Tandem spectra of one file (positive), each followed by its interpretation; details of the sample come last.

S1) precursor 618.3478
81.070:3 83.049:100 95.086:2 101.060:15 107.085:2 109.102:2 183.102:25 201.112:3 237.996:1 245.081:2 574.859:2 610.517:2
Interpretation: Fragments with one fitting formula: 101.060 C5H9O2+, 83.049 C5H7O+. Ranked ion formulas (unconfirmed): C30H52NO12+, score 0.45. Eluted at 9.7 min.

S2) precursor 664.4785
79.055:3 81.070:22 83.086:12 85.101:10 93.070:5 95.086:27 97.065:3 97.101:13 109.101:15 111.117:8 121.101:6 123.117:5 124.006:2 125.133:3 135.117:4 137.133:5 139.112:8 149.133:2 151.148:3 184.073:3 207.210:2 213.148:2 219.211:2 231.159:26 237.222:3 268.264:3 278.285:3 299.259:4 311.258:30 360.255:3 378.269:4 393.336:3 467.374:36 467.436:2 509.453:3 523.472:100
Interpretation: Ranked ion formulas (unconfirmed): C38H66NO8+, score 0.86. The first would be C38H65NO8 as [M+H]+. Assuming C38H66NO8+: fragments: 523.472 C33H63O4+, 467.374 C28H51O5+, 311.258 C19H35O3+, 231.159 C12H23O4+, 139.112 C9H15O+, 137.133 C10H17+, 123.117 C9H15+, 121.101 C9H13+, 111.117 C8H15+, 109.101 C8H13+, 97.101 C7H13+, 95.086 C7H11+, 93.070 C7H9+, 85.101 C6H13+, 83.086 C6H11+, 81.070 C6H9+. Eluted at 9.8 min.

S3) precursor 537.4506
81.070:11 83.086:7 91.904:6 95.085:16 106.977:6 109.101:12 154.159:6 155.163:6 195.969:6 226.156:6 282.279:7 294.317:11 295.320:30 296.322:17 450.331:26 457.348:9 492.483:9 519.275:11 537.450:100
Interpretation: Best ion formula, uncertain: C33H61O5+. This scan alone may not settle the call. Eluted at 9.8 min.

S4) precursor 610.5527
81.070:6[C6H9+] 83.086:4 91.902:1 93.070:1 95.086:9[C7H11+] 97.101:3 109.101:7[C8H13+] 111.117:1 121.101:2 123.117:2 127.041:1 128.144:2 137.133:1 149.132:1 160.075:1 194.009:1 198.187:2 241.860:1 266.285:2 289.874:1 415.432:2 432.455:16[C30H58N+] 462.466:2 465.191:1 474.466:11[C32H60NO+] 491.493:17[C32H63N2O+] 521.502:5 532.522:2 533.505:36[C34H65N2O2+] 550.530:6[C34H68N3O2+] 551.521:2 569.144:3 592.541:100[C36H70N3O3+] 610.552:29[C36H72N3O4+ (precursor)]
Interpretation: Ion C36H72N3O4+, likely [M+H]+ of C36H71N3O4; structure open. (p = 0.88). Eluted at 9.8 min.

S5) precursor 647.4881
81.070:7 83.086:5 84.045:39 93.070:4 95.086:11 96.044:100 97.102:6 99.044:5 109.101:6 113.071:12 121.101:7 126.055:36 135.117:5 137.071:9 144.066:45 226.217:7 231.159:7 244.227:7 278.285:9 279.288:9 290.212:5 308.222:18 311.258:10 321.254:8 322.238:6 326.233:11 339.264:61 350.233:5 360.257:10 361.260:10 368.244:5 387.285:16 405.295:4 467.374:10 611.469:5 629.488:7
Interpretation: Best ion formula, uncertain: C37H68NaO7+. Another ion of the same compound would help confirm this. Much of the strong signal is not assigned to this ion. Eluted at 9.8 min.

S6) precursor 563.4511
79.054:7[C6H7+] 81.070:90[C6H9+] 83.086:46[C6H11+] 85.102:10[C6H13+] 91.905:7 93.070:9[C7H9+] 95.086:100[C7H11+] 97.029:13[C5H5O2+] 97.101:69[C7H13+] 107.085:11[C8H11+] 109.101:64[C8H13+] 111.044:7[C6H7O2+] 111.117:30[C8H15+] 121.101:39[C9H13+] 123.117:36[C9H15+] 125.132:11[C9H17+] 129.076:5 135.117:33[C10H15+] 137.133:20[C10H17+] 139.148:6[C10H19+] 149.133:14[C11H17+] 151.148:6[C11H19+] 163.148:6[C12H19+] 165.162:5 173.110:5 177.164:5[C13H21+] 309.316:7[C21H41O+] 345.351:41 351.219:5 363.362:39 364.350:11 381.373:22[C25H49O2+] 382.362:6 399.384:33[C25H51O3+] 410.357:6 545.491:6
Interpretation: Ion C31H63O8+, likely [M+H]+ of C31H62O8; structure open. (p = 0.89). Eluted at 9.8 min.
Candidates for C31H62O8 [M+H]+, with the chance of each: CC(O)CCCCCCCCCCCCCCCCCCCCC(O)CCOC1OC(CO)C(O)C(O)C1O (in silico), p=12%; other, p=88%

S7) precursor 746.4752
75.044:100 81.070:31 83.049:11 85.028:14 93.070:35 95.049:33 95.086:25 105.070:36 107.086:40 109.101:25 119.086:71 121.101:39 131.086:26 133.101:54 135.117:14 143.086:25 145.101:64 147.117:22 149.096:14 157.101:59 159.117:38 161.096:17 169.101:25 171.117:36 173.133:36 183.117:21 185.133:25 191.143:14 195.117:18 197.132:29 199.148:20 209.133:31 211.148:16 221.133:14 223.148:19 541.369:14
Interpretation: Fragments with one fitting formula: 173.133 C13H17+, 171.117 C13H15+, 169.101 C13H13+, 159.117 C12H15+, 157.101 C12H13+, 149.096 C10H13O+, 147.117 C11H15+, 145.101 C11H13+, 143.086 C11H11+, 135.117 C10H15+, 133.101 C10H13+, 131.086 C10H11+, 121.101 C9H13+, 119.086 C9H11+, 109.101 C8H13+, 107.086 C8H11+, 105.070 C8H9+, 95.086 C7H11+, 95.049 C6H7O+, 93.070 C7H9+, 85.028 C4H5O2+, 83.049 C5H7O+, 81.070 C6H9+, 75.044 C3H7O2+. Ranked ion formulas (unconfirmed): C42H69NO8P+, score 0.28. Eluted at 9.9 min.

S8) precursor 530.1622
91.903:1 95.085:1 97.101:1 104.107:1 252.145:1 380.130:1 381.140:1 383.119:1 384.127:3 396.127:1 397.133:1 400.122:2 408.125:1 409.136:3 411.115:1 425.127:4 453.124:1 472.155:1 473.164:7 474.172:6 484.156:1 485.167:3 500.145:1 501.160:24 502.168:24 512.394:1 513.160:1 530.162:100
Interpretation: Precursor loses CO to 502.168. Fragments with one fitting formula: 104.107 C5H14NO+. Ranked ion formulas (unconfirmed): C21H28N3O13+, score 0.35; C22H32N3O8S2+, score 0.11. Eluted at 9.9 min.

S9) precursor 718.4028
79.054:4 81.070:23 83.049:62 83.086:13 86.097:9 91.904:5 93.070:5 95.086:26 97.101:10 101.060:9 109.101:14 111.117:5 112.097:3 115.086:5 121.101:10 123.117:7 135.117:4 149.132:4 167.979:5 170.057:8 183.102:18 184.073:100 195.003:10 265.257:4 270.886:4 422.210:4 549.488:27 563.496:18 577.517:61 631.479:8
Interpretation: Fragments with one fitting formula: 123.117 C9H15+, 121.101 C9H13+, 111.117 C8H15+, 109.101 C8H13+, 101.060 C5H9O2+, 97.101 C7H13+, 95.086 C7H11+, 86.097 C5H12N+, 83.086 C6H11+, 83.049 C5H7O+, 81.070 C6H9+. Eluted at 9.9 min.

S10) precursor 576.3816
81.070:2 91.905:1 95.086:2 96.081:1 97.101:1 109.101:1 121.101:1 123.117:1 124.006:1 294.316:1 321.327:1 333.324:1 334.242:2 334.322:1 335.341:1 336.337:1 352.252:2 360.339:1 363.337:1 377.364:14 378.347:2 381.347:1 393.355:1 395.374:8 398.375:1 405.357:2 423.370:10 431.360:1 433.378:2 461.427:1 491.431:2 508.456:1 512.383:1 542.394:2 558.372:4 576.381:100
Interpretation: Precursor loses H2O to 558.372, H2S to 542.394. Fragments with one fitting formula: 123.117 C9H15+, 121.101 C9H13+, 109.101 C8H13+, 97.101 C7H13+, 96.081 C6H10N+, 95.086 C7H11+, 81.070 C6H9+. Eluted at 10.0 min.

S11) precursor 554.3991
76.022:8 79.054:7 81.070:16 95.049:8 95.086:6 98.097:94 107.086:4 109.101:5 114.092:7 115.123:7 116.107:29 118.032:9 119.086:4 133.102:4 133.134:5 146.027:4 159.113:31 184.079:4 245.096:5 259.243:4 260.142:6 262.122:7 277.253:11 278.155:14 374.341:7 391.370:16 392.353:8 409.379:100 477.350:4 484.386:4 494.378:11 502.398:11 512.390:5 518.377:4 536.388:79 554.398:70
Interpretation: Precursor loses H2O to 536.388, C2H4O2 to 494.378. Ranked ion formulas (unconfirmed): C30H56N3O4S+, score 0.73. The first would be C30H55N3O4S as [M+H]+. Assuming C30H56N3O4S+: fragments: 536.388 C30H54N3O3S+, 518.377 C30H52N3O2S+, 512.390 C28H54N3O3S+, 494.378 C28H52N3O2S+, 477.350 C28H49N2O2S+, 409.379 C25H49N2O2+, 392.353 C25H46NO2+, 391.370 C25H47N2O+, 374.341 C25H44NO+, 277.253 C19H33O+, 260.142 C11H22N3O2S+, 184.079 C9H14NOS+, 159.113 C7H15N2O2+, 133.134 C6H17N2O+, 119.086 C9H11+, 118.032 C4H8NOS+, 116.107 C6H14NO+, 115.123 C6H15N2+, 114.092 C6H12NO+, 109.101 C8H13+, 98.097 C6H12N+, 95.086 C7H11+, 95.049 C6H7O+, 81.070 C6H9+, 79.054 C6H7+, 76.022 C2H6NS+. Eluted at 10.0 min.

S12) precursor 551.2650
81.070:4[C6H9+] 83.086:2 83.981:1 91.903:2 95.085:4[C7H11+] 97.101:1 109.101:2 250.223:1 252.089:1 294.315:2 402.182:6[C24H24N3O3+] 421.240:2 433.202:3 434.245:2 435.257:3 447.180:2 461.193:9 463.253:8[C32H33NO2+•] 464.255:2 471.367:2 475.213:4[C30H27N4O2+] 476.215:2 477.265:5[C31H33N4O+] 480.257:2 481.259:3 489.192:4[C30H25N4O3+] 490.237:19 490.473:2 491.244:24[C31H31N4O2+] 505.261:49[C32H33N4O2+] 507.276:19[C32H35N4O2+] 508.247:37 509.254:14[C31H33N4O3+] 523.271:22[C32H35N4O3+] 533.255:80[C33H33N4O3+] 551.265:100[C33H35N4O4+ (precursor)]
Interpretation: Ion C33H35N4O4+, likely [M+H]+ of C33H34N4O4; structure open. Likely class: Tetrapyrroles and derivatives. (p = 0.86). Eluted at 10.0 min.

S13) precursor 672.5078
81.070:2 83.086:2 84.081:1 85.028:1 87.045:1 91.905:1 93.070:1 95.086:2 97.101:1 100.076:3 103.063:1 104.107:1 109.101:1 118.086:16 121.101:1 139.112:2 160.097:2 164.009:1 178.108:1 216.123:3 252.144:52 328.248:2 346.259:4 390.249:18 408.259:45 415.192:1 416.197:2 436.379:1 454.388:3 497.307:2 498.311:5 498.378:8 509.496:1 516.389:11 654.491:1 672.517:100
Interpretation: Fragments with one fitting formula: 118.086 C5H12NO2+, 100.076 C5H10NO+. Ranked ion formulas (unconfirmed): C37H70NO9+, score 0.16. Eluted at 10.0 min.

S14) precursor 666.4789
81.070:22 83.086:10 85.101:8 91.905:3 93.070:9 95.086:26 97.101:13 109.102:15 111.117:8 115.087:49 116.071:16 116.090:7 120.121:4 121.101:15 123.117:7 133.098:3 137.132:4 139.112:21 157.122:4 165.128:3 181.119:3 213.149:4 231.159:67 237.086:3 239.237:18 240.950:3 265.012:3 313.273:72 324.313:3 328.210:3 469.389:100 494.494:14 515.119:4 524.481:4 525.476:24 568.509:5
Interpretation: Ranked ion formulas (unconfirmed): C34H68NO11+, score 0.57. Assuming C34H68NO11+: assigned ions: 469.389 C28H53O5+, 313.273 C19H37O3+, 239.237 C16H31O+, 231.159 C12H23O4+, 157.122 C9H17O2+, 139.112 C9H15O+, 123.117 C9H15+, 121.101 C9H13+, 111.117 C8H15+, 109.102 C8H13+, 97.101 C7H13+, 95.086 C7H11+, 93.070 C7H9+, 85.101 C6H13+, 83.086 C6H11+, 81.070 C6H9+. Eluted at 10.1 min.

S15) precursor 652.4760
85.029:3 113.060:5[C6H9O2+] 115.087:2 197.115:2 309.167:4[C15H26NaO5+] 369.301:3 391.282:8[C22H40NaO4+] 511.495:1 549.413:12 565.408:100 593.402:7[C32H58NaO8+] 652.477:50[C35H67NNaO8+ (precursor)]
Interpretation: Best ion formula, uncertain: C35H67NNaO8+. Eluted at 10.1 min.

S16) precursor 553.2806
253.133:1 381.206:1 393.169:1 409.243:1 410.245:1 411.255:2 423.216:1 437.234:13[C28H29N4O+] 438.239:3 451.250:1 452.255:1 453.271:4 479.243:3[C30H31N4O2+] 480.247:4 481.222:8[C29H29N4O3+] 483.275:2[C30H35N4O2+] 491.245:1[C31H31N4O2+] 493.261:1 495.239:2[C30H31N4O3+] 496.244:1 507.276:3[C32H35N4O2+] 510.263:28 511.270:8[C31H35N4O3+] 524.238:3 525.286:4[C32H37N4O3+] 535.274:2 538.254:1 553.281:100[C33H37N4O4+ (precursor)]
Interpretation: Best ion formula, uncertain: C33H37N4O4+. (p = 0.61). Eluted at 10.1 min.
Candidates for C33H36N4O4 [M+H]+, with the chance of each: CCC1c2cc3[nH]c4c(c5nc(cc6[nH]c(cc(n2)C1C)c(C(C)=O)c6C)C(C)C5CCC(=O)O)CC(=O)c4c3C, p=18%; CCc1c(C)c2[nH]c1=Cc1[nH]c3c(c1C)C(=O)C(C)C3=C1NC(=Cc3[nH]c(c(C=O)c3C)C=2)C(C)C1CCC(=O)O, p=10%; other, p=72%

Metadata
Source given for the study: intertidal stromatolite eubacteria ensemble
MS platform: Q Exactive
Preparation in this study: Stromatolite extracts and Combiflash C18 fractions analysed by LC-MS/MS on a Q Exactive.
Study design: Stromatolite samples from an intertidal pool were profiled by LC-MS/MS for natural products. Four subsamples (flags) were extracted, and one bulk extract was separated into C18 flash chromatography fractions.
Setting: intertidal pool
Flag: 10
Material: stromatolite
Dataset: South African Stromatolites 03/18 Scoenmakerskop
